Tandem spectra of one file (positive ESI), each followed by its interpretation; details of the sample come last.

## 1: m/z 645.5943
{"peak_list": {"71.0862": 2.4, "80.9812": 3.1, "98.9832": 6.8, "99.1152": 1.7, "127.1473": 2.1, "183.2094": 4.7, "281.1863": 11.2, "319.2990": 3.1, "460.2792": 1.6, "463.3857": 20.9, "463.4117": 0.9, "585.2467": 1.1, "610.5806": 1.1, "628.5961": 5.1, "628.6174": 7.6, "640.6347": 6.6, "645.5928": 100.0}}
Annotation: By mass alone: 127.1473 C9H19+, 71.0862 C5H11+. Retention 9.2 min.

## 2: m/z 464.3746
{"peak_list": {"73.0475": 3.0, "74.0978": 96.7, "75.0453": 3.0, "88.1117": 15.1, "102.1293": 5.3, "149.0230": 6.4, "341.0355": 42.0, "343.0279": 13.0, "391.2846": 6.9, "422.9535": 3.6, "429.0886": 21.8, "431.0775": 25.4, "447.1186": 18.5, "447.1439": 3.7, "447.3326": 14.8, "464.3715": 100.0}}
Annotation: Ion formula probably C28H50NO4+. This scan alone may not settle the call. Retention 10.7 min.

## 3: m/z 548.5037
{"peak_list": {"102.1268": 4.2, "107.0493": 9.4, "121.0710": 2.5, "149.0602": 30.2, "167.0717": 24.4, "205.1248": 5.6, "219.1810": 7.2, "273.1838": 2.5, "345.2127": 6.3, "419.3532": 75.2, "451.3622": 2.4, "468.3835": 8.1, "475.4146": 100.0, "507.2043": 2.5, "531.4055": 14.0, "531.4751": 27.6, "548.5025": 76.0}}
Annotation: Likely Irganox 1076, CCCCCCCCCCCCCCCCCCOC(=O)CCc1cc(C(C)(C)C)c(O)c(C(C)(C)C)c1 or a close isomer (C35H62O3, [M+NH4]+). Retention 9.5 min.
Peak assignments: m/z 548.5025 C35H66NO3+ precursor; m/z 531.4751 C35H63O3+ loss of NH3; m/z 475.4146 C31H55O3+ loss of C4H11N; m/z 419.3532 C27H47O3+; m/z 149.0602 C9H9O2+; m/z 107.0493 C7H7O+
Possible structures for C35H62O3 [M+NH4]+ (probability): Irganox 1076, CCCCCCCCCCCCCCCCCCOC(=O)CCc1cc(C(C)(C)C)c(O)c(C(C)(C)C)c1 0.38; octadecyl 3-(2,3-ditert-butyl-4-hydroxyphenyl)propanoate, CCCCCCCCCCCCCCCCCCOC(=O)CCc1ccc(O)c(C(C)(C)C)c1C(C)(C)C 0.03; none of these 0.59

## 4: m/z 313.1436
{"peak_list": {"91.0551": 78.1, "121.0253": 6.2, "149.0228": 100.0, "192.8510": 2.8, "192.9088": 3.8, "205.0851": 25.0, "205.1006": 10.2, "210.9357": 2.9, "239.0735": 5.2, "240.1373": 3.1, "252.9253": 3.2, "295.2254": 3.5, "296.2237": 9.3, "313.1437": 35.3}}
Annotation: Tentatively Benzyl butyl phthalate, CCCCOC(=O)c1ccccc1C(=O)OCc1ccccc1 or a related isomer (C19H20O4, [M+H]+). This scan alone may not settle the call. Retention 8.7 min.
Peak assignments: m/z 313.1437 C19H21O4+ precursor; m/z 205.1006 C16H13+; m/z 205.0851 C12H13O3+; m/z 149.0228 C8H5O3+; m/z 91.0551 C7H7+
Possible structures for C19H20O4 [M+H]+ (probability): Benzyl butyl phthalate, CCCCOC(=O)c1ccccc1C(=O)OCc1ccccc1 0.54; 1-O-benzyl 2-O-(2-methylpropyl) benzene-1,2-dicarboxylate, CC(C)COC(=O)c1ccccc1C(=O)OCc1ccccc1 0.03; none of these 0.43

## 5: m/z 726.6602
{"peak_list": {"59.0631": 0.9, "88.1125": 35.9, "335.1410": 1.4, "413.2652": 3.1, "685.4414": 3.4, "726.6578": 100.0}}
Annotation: Ion formula probably C44H88NO6+. Retention 8.8 min.
Peak assignments: m/z 726.6578 C44H88NO6+ precursor; m/z 88.1125 C5H14N+

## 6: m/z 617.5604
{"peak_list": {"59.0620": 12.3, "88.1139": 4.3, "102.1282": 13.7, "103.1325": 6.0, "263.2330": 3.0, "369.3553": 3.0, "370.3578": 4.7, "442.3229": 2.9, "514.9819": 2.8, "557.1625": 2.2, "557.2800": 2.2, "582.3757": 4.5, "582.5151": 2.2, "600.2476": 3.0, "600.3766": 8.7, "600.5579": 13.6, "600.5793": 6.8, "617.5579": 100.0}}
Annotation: Ion formula probably C39H73N2O3+. Another ion of the same compound would help confirm this. Retention 8.8 min.

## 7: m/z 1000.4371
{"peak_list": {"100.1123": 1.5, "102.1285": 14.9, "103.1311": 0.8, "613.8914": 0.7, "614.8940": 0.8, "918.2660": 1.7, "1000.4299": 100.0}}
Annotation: By mass alone: 102.1285 C6H16N+, 100.1123 C6H14N+. Retention 10.5 min.

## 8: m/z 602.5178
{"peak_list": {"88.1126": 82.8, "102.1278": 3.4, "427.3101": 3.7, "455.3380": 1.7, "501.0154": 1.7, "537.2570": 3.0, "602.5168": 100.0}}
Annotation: Ranked ion formulas (unconfirmed): C38H68NO4+, score 0.22. By mass alone: 88.1126 C5H14N+. Retention 10.9 min.

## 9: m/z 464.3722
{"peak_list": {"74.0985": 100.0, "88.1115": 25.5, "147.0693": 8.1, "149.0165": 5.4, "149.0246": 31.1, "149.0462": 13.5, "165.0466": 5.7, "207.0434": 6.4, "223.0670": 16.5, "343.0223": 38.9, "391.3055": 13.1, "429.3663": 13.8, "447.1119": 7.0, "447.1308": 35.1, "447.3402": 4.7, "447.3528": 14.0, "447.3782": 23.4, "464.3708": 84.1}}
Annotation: Ion formula probably C28H50NO4+. This scan alone may not settle the call. Much of the strong signal is not assigned to this ion. Retention 10.0 min.

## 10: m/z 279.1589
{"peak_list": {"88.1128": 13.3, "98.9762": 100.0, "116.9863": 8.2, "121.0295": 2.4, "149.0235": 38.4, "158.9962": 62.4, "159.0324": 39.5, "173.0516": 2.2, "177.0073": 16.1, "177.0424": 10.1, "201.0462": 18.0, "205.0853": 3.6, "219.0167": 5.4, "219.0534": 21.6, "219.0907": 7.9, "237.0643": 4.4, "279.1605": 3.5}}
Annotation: Probably not a sample metabolite as such: calcium adduct ion, CaC10H27N2O4+. Retention 9.6 min.

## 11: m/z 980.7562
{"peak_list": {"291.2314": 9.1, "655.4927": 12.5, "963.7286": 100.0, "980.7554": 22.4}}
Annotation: Ion formula probably C58H103NNaO9+. Another ion of the same compound would help confirm this. Retention 9.7 min.
Peak assignments: m/z 980.7554 C58H103NNaO9+ precursor; m/z 963.7286 C58H100NaO9+ loss of NH3; m/z 291.2314 C19H31O2+

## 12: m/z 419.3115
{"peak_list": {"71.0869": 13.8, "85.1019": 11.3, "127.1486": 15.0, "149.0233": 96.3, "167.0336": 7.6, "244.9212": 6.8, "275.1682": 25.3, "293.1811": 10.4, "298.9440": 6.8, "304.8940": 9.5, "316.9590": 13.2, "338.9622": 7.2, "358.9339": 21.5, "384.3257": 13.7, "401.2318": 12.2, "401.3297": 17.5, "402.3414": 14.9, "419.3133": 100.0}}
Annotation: By mass alone: 127.1486 C9H19+, 85.1019 C6H13+. Retention 11.4 min.

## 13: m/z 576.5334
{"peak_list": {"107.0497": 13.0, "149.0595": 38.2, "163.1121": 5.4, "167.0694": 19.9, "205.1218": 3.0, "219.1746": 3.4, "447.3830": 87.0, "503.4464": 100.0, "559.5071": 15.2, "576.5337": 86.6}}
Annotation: Tentatively icosyl 3-(3,5-ditert-butyl-4-hydroxyphenyl)propanoate, CCCCCCCCCCCCCCCCCCCCOC(=O)CCc1cc(C(C)(C)C)c(O)c(C(C)(C)C)c1 or a related isomer (C37H66O3, [M+NH4]+). Retention 8.8 min.
Peak assignments: m/z 576.5337 C37H70NO3+ precursor; m/z 559.5071 C37H67O3+ loss of NH3; m/z 503.4464 C33H59O3+ loss of C4H11N; m/z 447.3830 C29H51O3+; m/z 167.0694 C9H11O3+; m/z 163.1121 C11H15O+; m/z 149.0595 C9H9O2+; m/z 107.0497 C7H7O+
Possible structures for C37H66O3 [M+NH4]+ (probability): icosyl 3-(3,5-ditert-butyl-4-hydroxyphenyl)propanoate, CCCCCCCCCCCCCCCCCCCCOC(=O)CCc1cc(C(C)(C)C)c(O)c(C(C)(C)C)c1 0.55; CCCCCCCCCCCCCCc1c(CCC(=O)OCCCCCCCCCC)ccc(O)c1C(C)(C)C 0.04; icosan-9-yl 3-(3,5-ditert-butyl-4-hydroxyphenyl)propanoate, CCCCCCCCCCCC(CCCCCCCC)OC(=O)CCc1cc(C(C)(C)C)c(O)c(C(C)(C)C)c1 0.03; none of these 0.38

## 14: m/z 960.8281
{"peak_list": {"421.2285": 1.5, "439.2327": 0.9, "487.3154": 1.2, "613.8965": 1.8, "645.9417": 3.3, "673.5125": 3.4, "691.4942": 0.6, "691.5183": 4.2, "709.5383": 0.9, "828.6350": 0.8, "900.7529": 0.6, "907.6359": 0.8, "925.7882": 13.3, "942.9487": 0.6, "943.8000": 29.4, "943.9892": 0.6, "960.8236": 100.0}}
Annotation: Mass differences fit NH3 to 943.8000, H2O + NH3 to 925.7882. Retention 10.7 min.

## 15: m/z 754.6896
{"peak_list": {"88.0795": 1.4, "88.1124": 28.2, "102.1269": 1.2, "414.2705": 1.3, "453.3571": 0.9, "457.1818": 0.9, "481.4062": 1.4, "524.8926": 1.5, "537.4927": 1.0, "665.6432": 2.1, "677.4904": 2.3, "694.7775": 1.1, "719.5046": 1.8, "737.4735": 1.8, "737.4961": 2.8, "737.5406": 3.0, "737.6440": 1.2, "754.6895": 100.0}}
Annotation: Ion formula C46H92NO6+; adduct and structure open. Likely class: Glycerolipids. This scan alone may not settle the call. Retention 9.2 min.
Peak assignments: m/z 754.6895 C46H92NO6+ precursor; m/z 665.6432 C43H85O4+ loss of C3H7NO2

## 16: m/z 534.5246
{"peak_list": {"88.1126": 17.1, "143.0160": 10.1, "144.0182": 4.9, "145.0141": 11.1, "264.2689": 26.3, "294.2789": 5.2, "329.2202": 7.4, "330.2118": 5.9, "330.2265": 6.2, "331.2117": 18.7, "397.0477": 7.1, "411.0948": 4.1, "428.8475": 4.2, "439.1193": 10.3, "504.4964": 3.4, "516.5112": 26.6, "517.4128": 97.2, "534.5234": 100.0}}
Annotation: Ion formula probably C35H68NO2+. This scan alone may not settle the call. Retention 8.6 min.

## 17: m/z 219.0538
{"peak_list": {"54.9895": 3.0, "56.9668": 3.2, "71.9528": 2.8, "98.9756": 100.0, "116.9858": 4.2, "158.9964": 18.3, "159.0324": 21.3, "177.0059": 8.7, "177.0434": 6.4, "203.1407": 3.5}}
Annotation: Reads as metal adduct ion. Retention 11.5 min.

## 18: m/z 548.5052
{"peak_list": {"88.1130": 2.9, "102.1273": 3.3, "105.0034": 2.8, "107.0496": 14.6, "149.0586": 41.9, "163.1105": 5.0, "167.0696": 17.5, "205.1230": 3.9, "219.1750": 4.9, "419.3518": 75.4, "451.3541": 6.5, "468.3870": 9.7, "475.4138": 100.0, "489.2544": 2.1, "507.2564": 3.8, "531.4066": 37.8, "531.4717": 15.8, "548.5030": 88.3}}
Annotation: Likely Irganox 1076, CCCCCCCCCCCCCCCCCCOC(=O)CCc1cc(C(C)(C)C)c(O)c(C(C)(C)C)c1 or a close isomer (C35H62O3, [M+NH4]+). Likely class: Fatty Acyls. Retention 11.5 min.
Peak assignments: m/z 548.5030 C35H66NO3+ precursor; m/z 475.4138 C31H55O3+ loss of C4H11N; m/z 419.3518 C27H47O3+; m/z 219.1750 C15H23O+; m/z 167.0696 C9H11O3+; m/z 107.0496 C7H7O+
Possible structures for C35H62O3 [M+NH4]+ (probability): Irganox 1076, CCCCCCCCCCCCCCCCCCOC(=O)CCc1cc(C(C)(C)C)c(O)c(C(C)(C)C)c1 0.36; octadecyl 3-(2,3-ditert-butyl-4-hydroxyphenyl)propanoate, CCCCCCCCCCCCCCCCCCOC(=O)CCc1ccc(O)c(C(C)(C)C)c1C(C)(C)C 0.06; CC(C)CCCCCCCCCCCCCCCOC(=O)CCc1cc(C(C)(C)C)c(O)c(C(C)(C)C)c1 0.05; octadecyl 3-(2,6-ditert-butyl-4-hydroxyphenyl)propanoate, CCCCCCCCCCCCCCCCCCOC(=O)CCc1c(C(C)(C)C)cc(O)cc1C(C)(C)C 0.05; octadecyl 3-(2,5-ditert-butyl-4-hydroxyphenyl)propanoate, CCCCCCCCCCCCCCCCCCOC(=O)CCc1cc(C(C)(C)C)c(O)cc1C(C)(C)C 0.04; none of these 0.44

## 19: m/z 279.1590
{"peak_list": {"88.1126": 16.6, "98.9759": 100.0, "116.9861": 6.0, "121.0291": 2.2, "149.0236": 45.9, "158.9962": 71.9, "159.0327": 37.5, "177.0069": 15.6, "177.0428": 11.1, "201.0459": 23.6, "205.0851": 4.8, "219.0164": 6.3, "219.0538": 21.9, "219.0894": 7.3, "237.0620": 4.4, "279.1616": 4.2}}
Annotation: Probably not a sample metabolite as such: calcium adduct ion, CaC10H27N2O4+. Retention 8.7 min.

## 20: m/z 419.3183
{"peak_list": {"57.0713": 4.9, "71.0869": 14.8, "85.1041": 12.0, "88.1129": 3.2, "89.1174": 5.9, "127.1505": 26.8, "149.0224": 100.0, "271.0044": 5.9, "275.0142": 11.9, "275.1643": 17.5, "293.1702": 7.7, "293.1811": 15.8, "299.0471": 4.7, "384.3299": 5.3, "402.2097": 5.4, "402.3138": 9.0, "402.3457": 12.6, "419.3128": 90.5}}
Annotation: Ion formula probably C26H43O4+. This scan alone may not settle the call. Retention 10.9 min.
Peak assignments: m/z 419.3128 C26H43O4+ precursor; m/z 275.1643 C17H23O3+; m/z 149.0224 C8H5O3+
Possible structures for C26H42O4 [M+H]+ (probability): Diisononyl phthalate, CC(C)CCCCCCOC(=O)c1ccccc1C(=O)OCCCCCCC(C)C 0.30; Octyl decyl phthalate, CCCCCCCCCCOC(=O)c1ccccc1C(=O)OCCCCCCCC 0.05; Dinonyl phthalate, CCCCCCCCCOC(=O)c1ccccc1C(=O)OCCCCCCCCC 0.03; none of these 0.62

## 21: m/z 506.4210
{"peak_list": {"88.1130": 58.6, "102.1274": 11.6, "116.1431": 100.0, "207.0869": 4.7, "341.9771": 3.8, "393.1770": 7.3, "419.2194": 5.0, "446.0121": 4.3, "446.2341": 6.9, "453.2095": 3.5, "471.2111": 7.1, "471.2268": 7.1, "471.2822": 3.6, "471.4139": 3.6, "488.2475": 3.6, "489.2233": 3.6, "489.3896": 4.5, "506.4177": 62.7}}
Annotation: By mass alone: 116.1431 C7H18N+, 102.1274 C6H16N+. Retention 9.9 min.

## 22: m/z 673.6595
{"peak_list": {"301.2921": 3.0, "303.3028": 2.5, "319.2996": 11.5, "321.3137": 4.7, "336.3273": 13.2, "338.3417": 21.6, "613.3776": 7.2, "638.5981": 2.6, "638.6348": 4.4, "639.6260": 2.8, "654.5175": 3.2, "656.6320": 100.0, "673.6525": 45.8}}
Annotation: Ranked ion formulas (unconfirmed): C44H85N2O2+, score 0.92. Under C44H85N2O2+: peaks explained: 656.6320 C44H82NO2+, 338.3417 C22H44NO+, 336.3273 C22H42NO+, 321.3137 C22H41O+, 319.2996 C22H39O+. Mass differences fit NH3 to 656.6320. Retention 9.6 min.

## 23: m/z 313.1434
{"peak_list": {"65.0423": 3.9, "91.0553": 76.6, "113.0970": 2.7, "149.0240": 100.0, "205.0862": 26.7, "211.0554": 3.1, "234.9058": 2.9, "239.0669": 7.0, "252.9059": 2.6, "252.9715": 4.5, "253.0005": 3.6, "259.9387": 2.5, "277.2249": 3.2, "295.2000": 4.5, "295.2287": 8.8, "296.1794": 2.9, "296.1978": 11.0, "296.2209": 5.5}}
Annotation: Ion formula probably C19H21O4+. This spectrum alone may not be enough to confirm it. Retention 9.6 min.
Peak assignments: m/z 205.0862 C12H13O3+; m/z 149.0240 C8H5O3+
Possible structures for C19H20O4 [M+H]+ (probability): Benzyl butyl phthalate, CCCCOC(=O)c1ccccc1C(=O)OCc1ccccc1 0.55; none of these 0.45

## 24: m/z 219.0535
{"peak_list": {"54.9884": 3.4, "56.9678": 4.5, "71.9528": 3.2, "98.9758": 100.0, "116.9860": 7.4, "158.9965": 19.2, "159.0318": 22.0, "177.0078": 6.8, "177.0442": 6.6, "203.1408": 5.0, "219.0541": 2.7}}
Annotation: Reads as metal adduct ion. Retention 9.6 min.

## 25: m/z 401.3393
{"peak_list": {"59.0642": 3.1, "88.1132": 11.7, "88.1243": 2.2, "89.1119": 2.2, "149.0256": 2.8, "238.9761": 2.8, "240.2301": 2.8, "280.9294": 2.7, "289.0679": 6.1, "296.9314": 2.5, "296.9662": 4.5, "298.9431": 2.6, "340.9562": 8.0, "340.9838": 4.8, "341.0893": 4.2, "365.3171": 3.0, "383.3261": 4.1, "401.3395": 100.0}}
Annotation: Ion formula probably C27H45O2+. This scan alone may not settle the call. Retention 11.5 min.

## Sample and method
Run type: standard
Material: lipid standards
Method: reversed phase LC-QTOF
Dataset: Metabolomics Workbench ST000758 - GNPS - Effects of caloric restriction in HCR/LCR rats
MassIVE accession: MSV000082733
